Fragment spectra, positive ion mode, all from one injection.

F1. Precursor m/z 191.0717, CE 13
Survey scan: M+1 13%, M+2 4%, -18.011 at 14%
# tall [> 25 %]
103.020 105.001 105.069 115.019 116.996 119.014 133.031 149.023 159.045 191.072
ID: Reads as iron adduct ion (FeC7H19O2+). This scan alone may not settle the call. Confidence 0.91. Retention time: 18.9 min.

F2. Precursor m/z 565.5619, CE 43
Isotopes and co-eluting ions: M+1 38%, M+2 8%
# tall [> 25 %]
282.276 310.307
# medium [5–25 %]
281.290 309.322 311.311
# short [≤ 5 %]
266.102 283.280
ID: [M+H]+ of C36H72N2O2; probably N-[2-(hexadecanoylamino)ethyl]octadecanamide, CCCCCCCCCCCCCCCCCC(=O)NCCNC(=O)CCCCCCCCCCCCCCC or a near isomer. Confidence 0.71. Retention time: 19.0 min.
Fragment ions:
  m/z 310.307 C20H40NO+
  m/z 282.276 C18H36NO+
Candidates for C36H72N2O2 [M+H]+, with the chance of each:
  N-[2-(hexadecanoylamino)ethyl]octadecanamide, CCCCCCCCCCCCCCCCCC(=O)NCCNC(=O)CCCCCCCCCCCCCCC (0.71)
  none of these (0.29)

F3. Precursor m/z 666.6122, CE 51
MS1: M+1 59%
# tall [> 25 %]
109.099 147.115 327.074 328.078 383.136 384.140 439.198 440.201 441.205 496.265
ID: Tentative composition C45H80NO2+. Some main peaks are unassigned, so the spectrum may be mixed. Retention time: 19.5 min.

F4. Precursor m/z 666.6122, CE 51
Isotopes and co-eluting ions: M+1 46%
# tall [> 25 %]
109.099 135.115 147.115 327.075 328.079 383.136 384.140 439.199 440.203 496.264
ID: Fragments with one fitting formula: 135.115 C10H15+. No confident formula. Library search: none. Retention time: 18.9 min.

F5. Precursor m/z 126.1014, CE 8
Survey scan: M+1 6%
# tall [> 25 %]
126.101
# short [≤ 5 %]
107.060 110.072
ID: Ion formula C6H12N3+; adduct and structure open. This scan alone may not settle the call. Retention time: 19.6 min.

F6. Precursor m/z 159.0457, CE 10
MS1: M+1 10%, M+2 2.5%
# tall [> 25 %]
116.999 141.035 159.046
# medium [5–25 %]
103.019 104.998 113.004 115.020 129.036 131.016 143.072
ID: Mass differences fit H2O to 141.035, C2H4 to 131.016, CH2O to 129.036, C3H6 to 116.999. No confident formula. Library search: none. Retention time: 19.1 min.

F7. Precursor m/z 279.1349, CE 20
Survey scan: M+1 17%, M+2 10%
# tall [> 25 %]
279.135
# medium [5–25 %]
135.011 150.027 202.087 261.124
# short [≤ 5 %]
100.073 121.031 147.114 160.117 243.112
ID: Mass differences fit H2O to 261.124. No confident formula. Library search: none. Retention time: 19.1 min.

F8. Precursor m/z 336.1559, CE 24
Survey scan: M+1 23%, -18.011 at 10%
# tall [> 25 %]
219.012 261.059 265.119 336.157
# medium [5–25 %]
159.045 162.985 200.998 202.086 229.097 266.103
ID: No confident formula. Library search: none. Retention time: 19.0 min.

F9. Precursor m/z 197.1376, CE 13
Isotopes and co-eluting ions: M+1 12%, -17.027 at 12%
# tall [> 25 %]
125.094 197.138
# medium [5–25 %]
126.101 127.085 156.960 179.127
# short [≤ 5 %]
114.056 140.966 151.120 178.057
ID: Mass differences fit H2O to 179.127. Fragments with one fitting formula: 127.085 C6H11N2O+. No confident formula. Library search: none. Retention time: 19.2 min.

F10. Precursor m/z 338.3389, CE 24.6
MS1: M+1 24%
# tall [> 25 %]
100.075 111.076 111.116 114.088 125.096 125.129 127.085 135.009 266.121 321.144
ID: Tentative composition C22H44NO+. Some main peaks are unassigned, so the spectrum may be mixed. Retention time: 18.8 min.

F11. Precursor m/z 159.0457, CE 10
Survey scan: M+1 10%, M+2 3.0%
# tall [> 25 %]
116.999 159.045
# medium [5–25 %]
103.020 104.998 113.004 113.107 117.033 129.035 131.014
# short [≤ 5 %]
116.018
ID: Mass differences fit C2H4 to 131.014, CH2O to 129.035, C3H6 to 116.999, C2H6O to 113.004. No confident formula. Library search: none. Retention time: 20.1 min.

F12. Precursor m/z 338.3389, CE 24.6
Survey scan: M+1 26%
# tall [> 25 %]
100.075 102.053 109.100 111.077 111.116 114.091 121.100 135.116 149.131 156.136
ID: Tentative composition C22H44NO+. Retention time: 19.6 min.

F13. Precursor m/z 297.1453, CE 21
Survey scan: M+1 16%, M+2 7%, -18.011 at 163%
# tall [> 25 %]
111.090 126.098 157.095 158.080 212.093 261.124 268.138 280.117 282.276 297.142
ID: Mass differences fit 2 H2O to 261.124. Fragments with one fitting formula: 158.080 C7H12NO3+, 111.090 C6H11N2+. No confident formula. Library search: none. Retention time: 19.5 min.

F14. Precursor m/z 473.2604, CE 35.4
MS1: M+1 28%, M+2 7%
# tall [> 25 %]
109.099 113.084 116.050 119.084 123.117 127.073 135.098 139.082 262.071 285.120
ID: No confident formula. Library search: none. Retention time: 18.8 min.

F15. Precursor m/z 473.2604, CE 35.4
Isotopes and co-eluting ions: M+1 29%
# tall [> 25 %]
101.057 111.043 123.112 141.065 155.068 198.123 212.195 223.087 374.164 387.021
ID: Fragments with one fitting formula: 155.068 C8H11O3+, 141.065 C6H9N2O2+, 111.043 C6H7O2+. No confident formula. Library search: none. Retention time: 19.3 min.

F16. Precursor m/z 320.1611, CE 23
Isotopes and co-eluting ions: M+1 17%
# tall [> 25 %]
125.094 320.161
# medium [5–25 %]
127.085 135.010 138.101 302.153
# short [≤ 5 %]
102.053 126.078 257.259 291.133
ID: No confident formula. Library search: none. Retention time: 19.2 min.

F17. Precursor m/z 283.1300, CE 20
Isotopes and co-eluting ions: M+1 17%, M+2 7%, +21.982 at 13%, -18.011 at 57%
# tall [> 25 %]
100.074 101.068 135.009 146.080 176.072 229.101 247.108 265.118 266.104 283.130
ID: Ion C10H23N2O5S+, likely [M+H]+ of C10H22N2O5S; structure open. Retention time: 18.9 min.

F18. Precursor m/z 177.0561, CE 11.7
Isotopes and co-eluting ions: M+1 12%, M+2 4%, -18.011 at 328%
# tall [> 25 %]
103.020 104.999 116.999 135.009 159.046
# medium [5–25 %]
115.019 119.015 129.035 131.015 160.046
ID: Reads as aluminium adduct ion (AlC5H12NO4+). Confidence 0.73. Retention time: 20.3 min.

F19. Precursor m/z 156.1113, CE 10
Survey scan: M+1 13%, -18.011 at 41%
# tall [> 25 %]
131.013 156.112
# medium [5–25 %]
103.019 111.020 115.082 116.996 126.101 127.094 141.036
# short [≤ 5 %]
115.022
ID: Mass differences fit CH2O to 126.101. Fragments with one fitting formula: 126.101 C6H12N3+. No confident formula. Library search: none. Retention time: 20.1 min.

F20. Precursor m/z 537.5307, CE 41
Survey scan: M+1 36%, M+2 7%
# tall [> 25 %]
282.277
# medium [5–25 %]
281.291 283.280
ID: Tentatively N-[2-(hexadecanoylamino)ethyl]hexadecanamide, CCCCCCCCCCCCCCCC(=O)NCCNC(=O)CCCCCCCCCCCCCCC or a related isomer (C34H68N2O2, [M+H]+). Likely class: Fatty Acyls. Confidence 0.67. Retention time: 19.4 min.
Fragment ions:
  m/z 282.277 C18H36NO+
Candidates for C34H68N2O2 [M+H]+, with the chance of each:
  N-[2-(hexadecanoylamino)ethyl]hexadecanamide, CCCCCCCCCCCCCCCC(=O)NCCNC(=O)CCCCCCCCCCCCCCC (0.67)
  2-hexyl-N-[2-(2-hexyldecanoylamino)ethyl]decanamide, CCCCCCCCC(CCCCCC)C(=O)NCCNC(=O)C(CCCCCC)CCCCCCCC (0.03)
  none of these (0.30)

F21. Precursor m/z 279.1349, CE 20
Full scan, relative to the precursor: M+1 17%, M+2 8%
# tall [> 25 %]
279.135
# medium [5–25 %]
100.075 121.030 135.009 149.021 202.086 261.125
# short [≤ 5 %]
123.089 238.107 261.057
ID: Mass differences fit H2O to 261.125. Fragments with one fitting formula: 100.075 C5H10NO+. No confident formula. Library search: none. Retention time: 19.7 min.

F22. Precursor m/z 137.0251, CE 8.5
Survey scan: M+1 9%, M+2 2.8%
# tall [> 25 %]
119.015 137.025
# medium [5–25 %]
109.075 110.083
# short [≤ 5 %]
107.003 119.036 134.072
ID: Tentative composition C4H9O3S+. This scan alone may not settle the call. Confidence 0.70. Retention time: 19.9 min.
Fragment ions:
  m/z 137.025 C4H9O3S+ precursor
  m/z 119.015 C4H7O2S+ (H2O lost)

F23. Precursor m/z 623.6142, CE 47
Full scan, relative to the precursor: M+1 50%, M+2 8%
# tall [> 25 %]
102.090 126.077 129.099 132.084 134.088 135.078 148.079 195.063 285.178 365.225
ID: Fragments with one fitting formula: 102.090 C5H12NO+. No confident formula. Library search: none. Retention time: 19.2 min.

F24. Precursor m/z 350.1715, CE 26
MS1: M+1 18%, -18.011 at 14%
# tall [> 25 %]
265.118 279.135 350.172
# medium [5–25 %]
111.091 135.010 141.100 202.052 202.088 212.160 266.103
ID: Fragments with one fitting formula: 111.091 C6H11N2+. No confident formula. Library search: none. Retention time: 19.8 min.

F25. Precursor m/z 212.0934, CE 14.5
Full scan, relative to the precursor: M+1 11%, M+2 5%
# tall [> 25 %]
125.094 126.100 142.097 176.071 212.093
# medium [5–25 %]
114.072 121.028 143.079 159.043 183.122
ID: No confident formula. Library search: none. Retention time: 20.2 min.

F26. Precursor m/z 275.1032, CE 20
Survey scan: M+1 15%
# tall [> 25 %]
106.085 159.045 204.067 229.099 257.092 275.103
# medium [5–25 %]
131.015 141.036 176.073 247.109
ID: Mass differences fit H2O to 257.092, CH2O2 to 229.099. Fragments with one fitting formula: 106.085 C4H12NO2+. No confident formula. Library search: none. Retention time: 18.9 min.

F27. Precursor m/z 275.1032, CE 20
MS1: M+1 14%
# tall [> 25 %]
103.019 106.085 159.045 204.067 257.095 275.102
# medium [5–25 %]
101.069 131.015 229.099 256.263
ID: Fragments with one fitting formula: 106.085 C4H12NO2+. No confident formula. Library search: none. Retention time: 19.9 min.

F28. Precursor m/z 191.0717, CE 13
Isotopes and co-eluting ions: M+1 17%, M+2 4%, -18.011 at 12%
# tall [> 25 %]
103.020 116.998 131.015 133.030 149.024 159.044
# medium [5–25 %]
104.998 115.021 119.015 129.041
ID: Mass differences fit CH4O to 159.044, C3H6 to 149.024. No confident formula. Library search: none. Retention time: 19.5 min.

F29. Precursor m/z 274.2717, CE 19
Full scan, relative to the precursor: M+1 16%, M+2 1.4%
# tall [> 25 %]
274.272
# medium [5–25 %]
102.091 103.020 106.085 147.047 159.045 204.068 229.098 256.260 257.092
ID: Ion C16H36NO2+, likely [M+H]+ of C16H35NO2; structure open. Retention time: 19.5 min.

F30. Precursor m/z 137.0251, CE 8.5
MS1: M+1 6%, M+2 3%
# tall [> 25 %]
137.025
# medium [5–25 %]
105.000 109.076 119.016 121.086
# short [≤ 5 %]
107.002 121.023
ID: Mass differences fit H2O to 119.016, CH4O to 105.000. No confident formula. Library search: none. Retention time: 19.1 min.

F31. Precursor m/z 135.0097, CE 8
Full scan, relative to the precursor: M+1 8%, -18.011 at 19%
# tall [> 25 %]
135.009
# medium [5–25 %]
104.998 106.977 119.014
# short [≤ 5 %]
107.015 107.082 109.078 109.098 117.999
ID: Mass differences fit CO to 107.015, C2H4 to 106.977, CH2O to 104.998. No confident formula. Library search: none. Retention time: 19.8 min.

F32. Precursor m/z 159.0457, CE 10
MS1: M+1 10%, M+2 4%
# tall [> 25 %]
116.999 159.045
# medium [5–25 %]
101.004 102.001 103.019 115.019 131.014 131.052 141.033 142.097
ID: Mass differences fit C2H4 to 131.014, C3H6 to 116.999. No confident formula. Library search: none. Retention time: 19.7 min.

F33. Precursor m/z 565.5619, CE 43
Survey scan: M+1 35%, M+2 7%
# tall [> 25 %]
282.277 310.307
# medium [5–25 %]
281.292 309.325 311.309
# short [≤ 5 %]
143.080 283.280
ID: [M+H]+ of C36H72N2O2; probably N-[2-(hexadecanoylamino)ethyl]octadecanamide, CCCCCCCCCCCCCCCCCC(=O)NCCNC(=O)CCCCCCCCCCCCCCC or a near isomer. Confidence 0.72. Retention time: 19.9 min.
Fragment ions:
  m/z 310.307 C20H40NO+
  m/z 282.277 C18H36NO+
  m/z 281.292 C18H37N2+
Candidates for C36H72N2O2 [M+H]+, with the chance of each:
  N-[2-(hexadecanoylamino)ethyl]octadecanamide, CCCCCCCCCCCCCCCCCC(=O)NCCNC(=O)CCCCCCCCCCCCCCC (0.72)
  none of these (0.28)

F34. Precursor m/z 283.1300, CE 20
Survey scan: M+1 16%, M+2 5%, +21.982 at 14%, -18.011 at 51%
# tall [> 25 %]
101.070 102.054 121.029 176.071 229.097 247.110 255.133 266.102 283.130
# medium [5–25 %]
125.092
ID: Fragments with one fitting formula: 102.054 C4H8NO2+, 101.070 C4H9N2O+. No confident formula. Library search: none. Retention time: 19.8 min.

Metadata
Organism: Homo sapiens
Acquired on: Agilent 6550 QTOF
Material: follicular fluid
Method: HILIC positive mode
Run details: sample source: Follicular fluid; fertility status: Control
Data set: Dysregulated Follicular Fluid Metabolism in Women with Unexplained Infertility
